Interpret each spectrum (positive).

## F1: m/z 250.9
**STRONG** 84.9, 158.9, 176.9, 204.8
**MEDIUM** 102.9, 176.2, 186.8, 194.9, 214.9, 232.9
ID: Reads as inorganic or metal-containing ion. Estimated probability 0.65. RT 394 s.

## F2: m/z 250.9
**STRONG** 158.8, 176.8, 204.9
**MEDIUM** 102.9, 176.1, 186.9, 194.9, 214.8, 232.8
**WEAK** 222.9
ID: Reads as inorganic or metal-containing ion. Estimated probability 0.65. RT 401 s.

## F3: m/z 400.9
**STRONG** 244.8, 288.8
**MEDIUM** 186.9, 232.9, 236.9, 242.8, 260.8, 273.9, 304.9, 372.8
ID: Reads as inorganic or metal-containing ion. Estimated probability 0.65. RT 399 s.

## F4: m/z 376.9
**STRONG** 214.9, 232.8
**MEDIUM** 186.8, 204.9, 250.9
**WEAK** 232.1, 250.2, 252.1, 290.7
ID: Reads as inorganic or metal-containing ion. Estimated probability 0.65. RT 394 s.

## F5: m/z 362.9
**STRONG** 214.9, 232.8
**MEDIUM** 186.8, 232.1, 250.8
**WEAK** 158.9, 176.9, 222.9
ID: Reads as inorganic or metal-containing ion. Estimated probability 0.65. RT 406 s.

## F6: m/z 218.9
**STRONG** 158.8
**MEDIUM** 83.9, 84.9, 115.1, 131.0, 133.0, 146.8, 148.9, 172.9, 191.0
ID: Reads as inorganic or metal-containing ion. Estimated probability 0.65. RT 401 s.

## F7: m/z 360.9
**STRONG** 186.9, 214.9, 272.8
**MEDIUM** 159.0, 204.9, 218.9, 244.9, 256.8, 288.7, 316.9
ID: Reads as inorganic or metal-containing ion. Estimated probability 0.65. RT 394 s.

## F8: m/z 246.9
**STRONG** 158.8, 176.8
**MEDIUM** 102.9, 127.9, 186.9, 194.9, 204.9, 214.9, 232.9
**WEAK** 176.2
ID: Reads as inorganic or metal-containing ion. Estimated probability 0.65. RT 403 s.

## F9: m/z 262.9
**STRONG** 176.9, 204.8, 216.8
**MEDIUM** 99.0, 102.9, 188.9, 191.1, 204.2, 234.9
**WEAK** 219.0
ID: Reads as inorganic or metal-containing ion. Estimated probability 0.65. RT 404 s.

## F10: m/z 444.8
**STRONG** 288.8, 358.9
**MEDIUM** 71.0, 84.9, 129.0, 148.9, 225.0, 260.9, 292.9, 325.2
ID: Reads as inorganic or metal-containing ion. Estimated probability 0.65. RT 406 s.

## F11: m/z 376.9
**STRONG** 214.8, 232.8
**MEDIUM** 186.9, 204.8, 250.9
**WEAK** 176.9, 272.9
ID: Reads as inorganic or metal-containing ion. Estimated probability 0.65. RT 401 s.

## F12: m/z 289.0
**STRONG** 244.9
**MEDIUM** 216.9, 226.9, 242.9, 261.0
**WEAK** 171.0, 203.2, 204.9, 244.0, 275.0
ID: Reads as inorganic or metal-containing ion. Estimated probability 0.65. RT 397 s.

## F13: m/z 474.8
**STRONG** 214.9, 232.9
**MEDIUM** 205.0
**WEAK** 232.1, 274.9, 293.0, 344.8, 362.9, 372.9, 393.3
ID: Reads as inorganic or metal-containing ion. Estimated probability 0.65. RT 396 s.

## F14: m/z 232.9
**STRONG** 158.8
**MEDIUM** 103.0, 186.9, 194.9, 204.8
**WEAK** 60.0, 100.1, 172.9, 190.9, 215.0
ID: Reads as inorganic or metal-containing ion. Estimated probability 0.65. RT 406 s.

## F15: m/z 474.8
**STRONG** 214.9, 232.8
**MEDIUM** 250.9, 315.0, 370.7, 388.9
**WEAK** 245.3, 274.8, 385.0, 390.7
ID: Reads as inorganic or metal-containing ion. Estimated probability 0.65. RT 389 s.

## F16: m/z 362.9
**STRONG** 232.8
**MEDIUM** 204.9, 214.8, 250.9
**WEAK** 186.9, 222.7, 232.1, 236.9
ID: Reads as inorganic or metal-containing ion. Estimated probability 0.65. RT 391 s.

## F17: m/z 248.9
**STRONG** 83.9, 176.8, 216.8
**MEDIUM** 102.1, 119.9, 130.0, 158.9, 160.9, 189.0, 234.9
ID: Reads as inorganic or metal-containing ion. Estimated probability 0.65. RT 404 s.

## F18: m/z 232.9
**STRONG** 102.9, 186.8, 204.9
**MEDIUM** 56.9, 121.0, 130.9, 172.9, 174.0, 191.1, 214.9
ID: Reads as inorganic or metal-containing ion. Estimated probability 0.65. RT 398 s.

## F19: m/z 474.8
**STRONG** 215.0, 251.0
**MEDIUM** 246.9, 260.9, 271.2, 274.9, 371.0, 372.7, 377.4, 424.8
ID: Reads as inorganic or metal-containing ion. Estimated probability 0.65. RT 403 s.

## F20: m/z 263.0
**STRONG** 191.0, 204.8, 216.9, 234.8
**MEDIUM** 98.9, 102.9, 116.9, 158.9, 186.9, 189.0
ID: Reads as inorganic or metal-containing ion. Estimated probability 0.65. RT 393 s.

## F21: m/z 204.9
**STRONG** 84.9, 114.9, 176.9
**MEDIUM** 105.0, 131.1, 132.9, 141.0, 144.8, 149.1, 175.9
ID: Reads as inorganic or metal-containing ion. Estimated probability 0.65. RT 390 s.

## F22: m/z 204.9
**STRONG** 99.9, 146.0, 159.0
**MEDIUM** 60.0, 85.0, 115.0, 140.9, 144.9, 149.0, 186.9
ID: Reads as inorganic or metal-containing ion. Estimated probability 0.65. RT 404 s.

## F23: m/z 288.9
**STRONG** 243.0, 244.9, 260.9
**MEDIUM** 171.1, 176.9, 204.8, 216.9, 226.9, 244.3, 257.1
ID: Reads as inorganic or metal-containing ion. Estimated probability 0.65. RT 405 s.

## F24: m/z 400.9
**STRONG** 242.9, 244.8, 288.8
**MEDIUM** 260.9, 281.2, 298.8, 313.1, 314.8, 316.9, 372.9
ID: Reads as inorganic or metal-containing ion. Estimated probability 0.65. RT 391 s.

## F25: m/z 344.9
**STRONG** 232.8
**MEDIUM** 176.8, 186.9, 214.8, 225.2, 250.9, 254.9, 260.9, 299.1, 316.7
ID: Reads as inorganic or metal-containing ion. Estimated probability 0.65. RT 403 s.

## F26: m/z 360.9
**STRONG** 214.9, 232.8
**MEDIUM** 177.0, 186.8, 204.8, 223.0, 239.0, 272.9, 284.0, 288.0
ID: Reads as inorganic or metal-containing ion. Estimated probability 0.65. RT 402 s.

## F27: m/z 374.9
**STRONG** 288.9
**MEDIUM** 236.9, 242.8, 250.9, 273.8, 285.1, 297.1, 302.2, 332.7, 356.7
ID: Reads as inorganic or metal-containing ion. Estimated probability 0.65. RT 406 s.

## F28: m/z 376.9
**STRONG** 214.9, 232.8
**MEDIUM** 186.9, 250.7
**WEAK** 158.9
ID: Reads as inorganic or metal-containing ion. Estimated probability 0.65. RT 408 s.

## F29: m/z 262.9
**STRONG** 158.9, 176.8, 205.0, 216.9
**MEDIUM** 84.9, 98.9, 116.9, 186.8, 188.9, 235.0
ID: Reads as inorganic or metal-containing ion. Estimated probability 0.65. RT 396 s.

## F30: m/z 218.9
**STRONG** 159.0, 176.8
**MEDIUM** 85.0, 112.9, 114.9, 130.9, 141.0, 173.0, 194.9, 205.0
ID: Reads as inorganic or metal-containing ion. Estimated probability 0.65. RT 409 s.

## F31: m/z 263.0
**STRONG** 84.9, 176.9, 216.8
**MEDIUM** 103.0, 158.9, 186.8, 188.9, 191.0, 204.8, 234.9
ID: Reads as inorganic or metal-containing ion. Estimated probability 0.65. RT 401 s.

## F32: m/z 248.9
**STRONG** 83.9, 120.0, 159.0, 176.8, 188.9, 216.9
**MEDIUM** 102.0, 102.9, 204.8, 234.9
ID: Reads as inorganic or metal-containing ion. Estimated probability 0.65. RT 397 s.

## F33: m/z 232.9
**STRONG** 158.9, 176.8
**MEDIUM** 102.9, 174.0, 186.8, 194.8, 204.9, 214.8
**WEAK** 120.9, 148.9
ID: Reads as inorganic or metal-containing ion. Estimated probability 0.65. RT 391 s.

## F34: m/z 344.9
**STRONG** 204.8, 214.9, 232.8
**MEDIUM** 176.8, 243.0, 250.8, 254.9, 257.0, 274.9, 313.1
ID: Reads as inorganic or metal-containing ion. Estimated probability 0.65. RT 396 s.

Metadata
Source given for the study: grassland soil
Mass spectrometer: Orbitrap Fusion
Preparation in this study: Soil extracted with water; analysed by LC-MS on an Orbitrap Fusion.
Study design: Water extract of grassland soil from a prairie biological station was analysed by LC-MS as a tutorial dataset.
This injection: method: Orbitrap Fusion; setting: prairie grassland; material: soil; extract: water
Title: Konza Prairie soil LCMS analysis
Keywords: soil, metals, grassland
Repository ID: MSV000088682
